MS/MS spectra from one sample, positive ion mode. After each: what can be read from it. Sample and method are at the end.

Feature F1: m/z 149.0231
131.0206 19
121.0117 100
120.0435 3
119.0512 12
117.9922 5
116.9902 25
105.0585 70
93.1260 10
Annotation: Tentative composition C8H5O3+. This scan alone may not settle the call. Some main peaks are unassigned, so the spectrum may be mixed. RT 1086 s.

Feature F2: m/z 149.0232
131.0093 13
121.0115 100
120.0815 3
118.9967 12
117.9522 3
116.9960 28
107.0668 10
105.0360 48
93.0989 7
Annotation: Tentative composition C8H5O3+. This scan alone may not settle the call. Some main peaks are unassigned, so the spectrum may be mixed. RT 1080 s.

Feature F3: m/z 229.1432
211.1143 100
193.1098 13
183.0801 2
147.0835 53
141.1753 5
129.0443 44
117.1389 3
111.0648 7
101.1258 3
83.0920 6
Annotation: Tentative composition C12H21O4+. This scan alone may not settle the call. Some main peaks are unassigned, so the spectrum may be mixed. RT 1091 s.

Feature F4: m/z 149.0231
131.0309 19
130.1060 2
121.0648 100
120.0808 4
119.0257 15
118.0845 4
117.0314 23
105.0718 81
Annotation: Tentative composition C8H5O3+. This scan alone may not settle the call. Some main peaks are unassigned, so the spectrum may be mixed. RT 1090 s.

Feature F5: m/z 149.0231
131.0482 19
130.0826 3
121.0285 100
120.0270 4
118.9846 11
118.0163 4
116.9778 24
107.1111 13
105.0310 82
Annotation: Tentative composition C8H5O3+. RT 1091 s.

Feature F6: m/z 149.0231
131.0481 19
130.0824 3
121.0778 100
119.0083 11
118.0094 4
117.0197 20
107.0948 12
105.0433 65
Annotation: Tentative composition C8H5O3+. This scan alone may not settle the call. Some main peaks are unassigned, so the spectrum may be mixed. RT 1088 s.

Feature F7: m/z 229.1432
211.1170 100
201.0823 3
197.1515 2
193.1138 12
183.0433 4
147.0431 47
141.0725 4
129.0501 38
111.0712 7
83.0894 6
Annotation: Tentative composition C12H21O4+. This scan alone may not settle the call. Some main peaks are unassigned, so the spectrum may be mixed. RT 1076 s.

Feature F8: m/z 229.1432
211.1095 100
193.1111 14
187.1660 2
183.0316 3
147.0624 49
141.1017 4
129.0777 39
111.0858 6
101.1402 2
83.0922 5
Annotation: Tentative composition C12H21O4+. This scan alone may not settle the call. Some main peaks are unassigned, so the spectrum may be mixed. RT 1074 s.

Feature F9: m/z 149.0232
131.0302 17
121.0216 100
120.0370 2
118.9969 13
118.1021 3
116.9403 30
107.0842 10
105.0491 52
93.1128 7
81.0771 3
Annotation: Tentative composition C8H5O3+. This scan alone may not settle the call. Some main peaks are unassigned, so the spectrum may be mixed. RT 1081 s.

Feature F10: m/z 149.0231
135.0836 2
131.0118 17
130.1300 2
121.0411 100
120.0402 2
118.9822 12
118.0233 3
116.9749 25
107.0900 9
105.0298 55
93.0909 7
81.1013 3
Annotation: Tentative composition C8H5O3+. This scan alone may not settle the call. Some main peaks are unassigned, so the spectrum may be mixed. RT 1082 s.

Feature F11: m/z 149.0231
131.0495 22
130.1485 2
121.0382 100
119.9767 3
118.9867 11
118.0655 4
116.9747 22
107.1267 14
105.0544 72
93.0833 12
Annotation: Tentative composition C8H5O3+. This scan alone may not settle the call. Some main peaks are unassigned, so the spectrum may be mixed. RT 1089 s.

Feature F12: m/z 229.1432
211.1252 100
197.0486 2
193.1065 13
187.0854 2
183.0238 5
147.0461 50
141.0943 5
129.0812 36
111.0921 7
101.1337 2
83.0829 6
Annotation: Tentative composition C12H21O4+. This scan alone may not settle the call. Some main peaks are unassigned, so the spectrum may be mixed. RT 1075 s.

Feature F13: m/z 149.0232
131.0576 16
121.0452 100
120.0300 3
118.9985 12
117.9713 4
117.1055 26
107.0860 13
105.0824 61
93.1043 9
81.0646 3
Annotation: Tentative composition C8H5O3+. This scan alone may not settle the call. Some main peaks are unassigned, so the spectrum may be mixed. RT 1085 s.

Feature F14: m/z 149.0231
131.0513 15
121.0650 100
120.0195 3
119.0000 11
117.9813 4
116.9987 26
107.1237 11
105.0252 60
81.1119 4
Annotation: Tentative composition C8H5O3+. This scan alone may not settle the call. Some main peaks are unassigned, so the spectrum may be mixed. RT 1084 s.

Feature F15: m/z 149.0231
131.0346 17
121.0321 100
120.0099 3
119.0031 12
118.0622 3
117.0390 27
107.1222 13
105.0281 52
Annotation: Tentative composition C8H5O3+. This scan alone may not settle the call. Some main peaks are unassigned, so the spectrum may be mixed. RT 1083 s.

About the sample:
Organism or sample type: Homo sapiens
Mass spectrometer: LTQ Orbitrap Velos (Thermo Scientific)
Material: maternal plasma
Title: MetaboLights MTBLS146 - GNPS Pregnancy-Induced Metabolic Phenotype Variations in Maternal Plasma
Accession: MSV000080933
